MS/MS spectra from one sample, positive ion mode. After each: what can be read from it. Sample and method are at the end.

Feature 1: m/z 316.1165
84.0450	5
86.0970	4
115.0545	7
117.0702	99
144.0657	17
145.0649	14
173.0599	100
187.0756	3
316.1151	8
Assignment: Fragments with one fitting formula: 144.0657 C6H10NO3+, 117.0702 C9H9+, 115.0545 C9H7+, 84.0450 C4H6NO+. Formula candidates: C10H23NO8P+, score 0.17. Elutes at 314 s.

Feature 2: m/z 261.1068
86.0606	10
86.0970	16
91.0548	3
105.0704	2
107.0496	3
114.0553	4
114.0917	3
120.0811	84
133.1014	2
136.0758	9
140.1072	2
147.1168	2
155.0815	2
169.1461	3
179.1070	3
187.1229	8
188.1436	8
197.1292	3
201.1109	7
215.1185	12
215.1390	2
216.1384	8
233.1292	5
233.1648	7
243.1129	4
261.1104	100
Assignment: Fragments with one fitting formula: 136.0758 C8H10NO+, 120.0811 C8H10N+, 114.0553 C5H8NO2+, 86.0970 C5H12N+, 86.0606 C4H8NO+. Often a marker: 120.0811 (phenylalanine immonium), 86.0970 (leucine or isoleucine immonium); isomers are possible. Elutes at 317 s.

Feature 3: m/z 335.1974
86.0971	68 C5H12N+
120.0811	100 C8H10N+
121.9663	5
123.9647	3
128.0708	6 C6H10NO2+
128.1073	12 C7H14NO+
130.0654	8 C9H8N+
130.0867	2
146.1177	58 C7H16NO2+
156.1023	2
162.0915	20 C10H12NO+
163.0756	2
176.1071	3
180.1022	42 C10H14NO2+
180.8882	2
189.0784	8
190.0865	5 C11H12NO2+
192.1385	2
198.8546	9
208.8832	34
212.1075	2
216.8648	2
226.8938	39
231.8999	3
249.9097	2
258.1131	2
270.8392	64
288.8499	9
293.8553	36
297.0829	2
Assignment: Tentative composition C18H27N2O4+. Confidence 0.61. Elutes at 319 s.
Possible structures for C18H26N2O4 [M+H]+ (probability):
COC(=O)C(Cc1ccccc1)NC(=O)C(CC(C)C)NC(C)=O 0.19
COC(=O)C(CC(C)C)NC(=O)C(Cc1ccccc1)NC(C)=O 0.13
CCC(C)C(NC(=O)C(Cc1ccccc1)NC(C)=O)C(=O)OC 0.04
not listed 0.64

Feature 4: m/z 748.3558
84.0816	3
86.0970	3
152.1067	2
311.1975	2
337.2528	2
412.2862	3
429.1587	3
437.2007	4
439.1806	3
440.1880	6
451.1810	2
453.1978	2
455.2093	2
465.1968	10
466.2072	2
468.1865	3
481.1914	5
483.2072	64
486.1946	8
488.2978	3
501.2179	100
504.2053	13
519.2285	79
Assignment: Formula candidates: C33H59NNaO14S+, score 0.27. Elutes at 321 s.

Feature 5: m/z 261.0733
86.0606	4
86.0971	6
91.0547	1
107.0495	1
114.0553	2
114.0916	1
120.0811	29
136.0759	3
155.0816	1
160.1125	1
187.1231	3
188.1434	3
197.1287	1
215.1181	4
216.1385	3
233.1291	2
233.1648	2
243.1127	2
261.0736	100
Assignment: Fragments with one fitting formula: 114.0553 C5H8NO2+, 86.0606 C4H8NO+. Formula candidates: C10H17N2O2S2+, score 0.26. Elutes at 322 s.

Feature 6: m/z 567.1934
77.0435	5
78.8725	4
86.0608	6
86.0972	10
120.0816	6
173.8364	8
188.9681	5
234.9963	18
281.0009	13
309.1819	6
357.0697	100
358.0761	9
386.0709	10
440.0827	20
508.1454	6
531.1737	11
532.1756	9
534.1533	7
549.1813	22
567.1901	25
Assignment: Mass differences fit 2 H2O to 531.1737. Fragments with one fitting formula: 120.0816 C8H10N+, 86.0972 C5H12N+, 86.0608 C4H8NO+. Formula candidates: C24H31N4O12+, score 0.29. Elutes at 329 s.

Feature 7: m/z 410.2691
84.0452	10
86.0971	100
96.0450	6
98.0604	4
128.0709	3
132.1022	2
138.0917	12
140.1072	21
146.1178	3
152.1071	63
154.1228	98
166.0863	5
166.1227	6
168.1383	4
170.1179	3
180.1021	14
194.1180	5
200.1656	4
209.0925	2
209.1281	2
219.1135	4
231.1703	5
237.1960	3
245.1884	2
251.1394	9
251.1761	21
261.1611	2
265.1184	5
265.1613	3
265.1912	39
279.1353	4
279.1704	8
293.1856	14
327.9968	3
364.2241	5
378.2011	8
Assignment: Fragments with one fitting formula: 166.1227 C10H16NO+, 154.1228 C9H16NO+, 152.1071 C9H14NO+, 140.1072 C8H14NO+, 138.0917 C8H12NO+, 96.0450 C5H6NO+, 86.0971 C5H12N+. Often a marker: 86.0971 (leucine or isoleucine immonium); isomers are possible. Elutes at 329 s.

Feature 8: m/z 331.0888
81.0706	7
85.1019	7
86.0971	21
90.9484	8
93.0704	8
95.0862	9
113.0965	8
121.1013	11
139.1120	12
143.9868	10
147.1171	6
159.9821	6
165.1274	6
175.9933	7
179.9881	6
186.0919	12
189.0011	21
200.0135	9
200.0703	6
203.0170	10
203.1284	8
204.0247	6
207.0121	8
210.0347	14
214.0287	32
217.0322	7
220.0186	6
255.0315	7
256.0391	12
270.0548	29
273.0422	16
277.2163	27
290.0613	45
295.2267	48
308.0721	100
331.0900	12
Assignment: Fragments with one fitting formula: 121.1013 C9H13+, 113.0965 C7H13O+, 95.0862 C7H11+, 93.0704 C7H9+, 86.0971 C5H12N+, 85.1019 C6H13+, 81.0706 C6H9+. Often a marker: 86.0971 (leucine or isoleucine immonium); isomers are possible. Elutes at 334 s.

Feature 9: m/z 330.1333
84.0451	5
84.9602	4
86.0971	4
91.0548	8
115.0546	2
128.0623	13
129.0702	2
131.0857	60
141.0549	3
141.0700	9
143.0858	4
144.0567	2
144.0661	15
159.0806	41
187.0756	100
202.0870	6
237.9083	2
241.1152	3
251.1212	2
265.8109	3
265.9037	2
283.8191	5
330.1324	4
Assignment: Formula candidates: C18H20NO5+, score 0.89. If right, neutral C18H19NO5, [M+H]+. If C18H20NO5+: main product ions: 202.0870 C12H12NO2+, 187.0756 C12H11O2+, 159.0806 C11H11O+, 144.0661 C6H10NO3+, 143.0858 C11H11+, 141.0700 C11H9+, 131.0857 C10H11+, 91.0548 C7H7+, 86.0971 C5H12N+, 84.0451 C4H6NO+. Elutes at 342 s.

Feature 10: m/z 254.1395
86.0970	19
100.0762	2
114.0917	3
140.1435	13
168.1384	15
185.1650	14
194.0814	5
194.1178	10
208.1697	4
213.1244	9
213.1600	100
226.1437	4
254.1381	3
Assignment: Mass differences fit C3H2O3 to 168.1384. Fragments with one fitting formula: 168.1384 C10H18NO+, 140.1435 C9H18N+, 86.0970 C5H12N+. Often a marker: 86.0970 (leucine or isoleucine immonium); isomers are possible. Elutes at 346 s.

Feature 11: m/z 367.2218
81.0704	4 C6H9+
86.0968	5 C5H12N+
91.0545	3
93.0704	9 C7H9+
95.0863	8 C7H11+
107.0858	4
109.1016	4
111.0445	8 C6H7O2+
111.0809	38 C7H11O+
125.0965	10 C8H13O+
138.0544	4 C7H8NO2+
139.0755	47 C8H11O2+
153.0911	19 C9H13O2+
179.9863	3
183.1488	4
183.9815	3
208.0426	4
208.1335	100 C12H18NO2+
222.1119	4 C12H16NO3+
222.1489	32 C13H20NO2+
229.1542	6 C11H21N2O3+
236.0374	10
236.1277	4 C13H18NO3+
237.9925	14
250.1439	4
251.9814	5
252.0038	4
252.9897	3
254.0951	3
254.8687	3
256.0027	4
268.9850	4
269.9921	5
321.2191	14
349.2061	3
352.1814	4
Assignment: Likely formula C19H30N2O5 ([M+H]+, ion C19H31N2O5+). Confidence 0.83. Elutes at 347 s.

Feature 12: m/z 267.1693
83.0613	4 C4H7N2+
86.0973	4 C5H12N+
93.0706	3 C7H9+
94.0661	5 C6H8N+
97.0649	3 C6H9O+
100.0766	5 C5H10NO+
120.0452	5 C7H6NO+
120.0813	4 C8H10N+
121.0852	3 C5H13O3+
123.0812	3 C8H11O+
136.0762	6 C8H10NO+
136.1126	7 C9H14N+
142.1233	5 C8H16NO+
152.0716	8 C8H10NO2+
152.0951	4
153.1025	30 C8H13N2O+
165.1030	3 C9H13N2O+
167.1189	7 C9H15N2O+
178.1592	4 C12H20N+ loss of C2H3NO3
193.1708	4 C12H21N2+ loss of C2H2O3
194.1023	3
194.1418	3
207.0818	3
207.1498	18 C12H19N2O+ loss of C2H4O2
221.0974	5
221.1662	12
223.1807	48 C13H23N2O+ loss of CO2
223.2016	3
225.1240	3 C11H17N2O3+ loss of C3H6
226.1280	13
235.0541	3
235.1454	9
239.1769	3
249.1609	6 C14H21N2O2+ loss of H2O
249.1847	3
267.1716	100 precursor
Assignment: Tentative composition C14H23N2O3+. This scan alone may not settle the call. Confidence 0.82. Elutes at 349 s.

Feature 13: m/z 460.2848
86.0970	13 C5H12N+
100.1126	100 C6H14N+
156.1384	8 C9H18NO+
184.1334	5 C10H18NO2+
277.1581	3
311.2330	25 C17H31N2O3+
Assignment: Likely formula C22H41N3O5S ([M+H]+, ion C22H42N3O5S+). Confidence 0.71. Elutes at 353 s.

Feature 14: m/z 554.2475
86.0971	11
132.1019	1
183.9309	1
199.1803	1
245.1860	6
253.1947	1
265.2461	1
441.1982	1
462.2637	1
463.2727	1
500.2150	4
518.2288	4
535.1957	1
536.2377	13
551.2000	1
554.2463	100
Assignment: Mass differences fit H2O to 536.2377, 3 H2O to 500.2150. Fragments with one fitting formula: 132.1019 C6H14NO2+, 86.0971 C5H12N+. Often a marker: 86.0971 (leucine or isoleucine immonium); isomers are possible. Elutes at 355 s.

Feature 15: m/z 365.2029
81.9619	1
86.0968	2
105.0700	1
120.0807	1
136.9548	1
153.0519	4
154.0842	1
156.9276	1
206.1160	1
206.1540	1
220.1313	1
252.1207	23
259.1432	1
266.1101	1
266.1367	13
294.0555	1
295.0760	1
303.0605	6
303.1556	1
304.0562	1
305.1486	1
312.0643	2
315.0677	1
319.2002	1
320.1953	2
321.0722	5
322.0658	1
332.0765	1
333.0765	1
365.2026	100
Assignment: Fragments with one fitting formula: 120.0807 C8H10N+, 86.0968 C5H12N+. Formula candidates: C14H29N4O7+, score 0.13. Elutes at 356 s.

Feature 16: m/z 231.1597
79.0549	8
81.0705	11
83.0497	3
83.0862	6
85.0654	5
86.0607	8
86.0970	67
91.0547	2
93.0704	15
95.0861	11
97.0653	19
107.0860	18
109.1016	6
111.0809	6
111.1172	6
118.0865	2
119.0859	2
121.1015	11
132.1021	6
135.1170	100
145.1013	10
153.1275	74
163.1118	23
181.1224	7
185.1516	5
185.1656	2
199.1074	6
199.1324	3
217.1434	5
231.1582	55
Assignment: Fragments with one fitting formula: 153.1275 C10H17O+, 111.1172 C8H15+, 111.0809 C7H11O+, 109.1016 C8H13+, 97.0653 C6H9O+, 95.0861 C7H11+, 86.0970 C5H12N+, 83.0862 C6H11+, 81.0705 C6H9+. Often a marker: 86.0970 (leucine or isoleucine immonium); isomers are possible. Elutes at 360 s.

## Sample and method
Species: Alteromonas
Mass spectrometer: Q Exactive
Preparation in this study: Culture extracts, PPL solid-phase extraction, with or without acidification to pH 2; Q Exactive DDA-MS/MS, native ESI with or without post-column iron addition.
Run details: genotype: wild type; method: native ESI with post-column iron addition; extract: PPL SPE, acidified to pH 2; medium: iron-supplemented medium
Project: Altermonas Iron Limiting Media Metabolomic Profling
MassIVE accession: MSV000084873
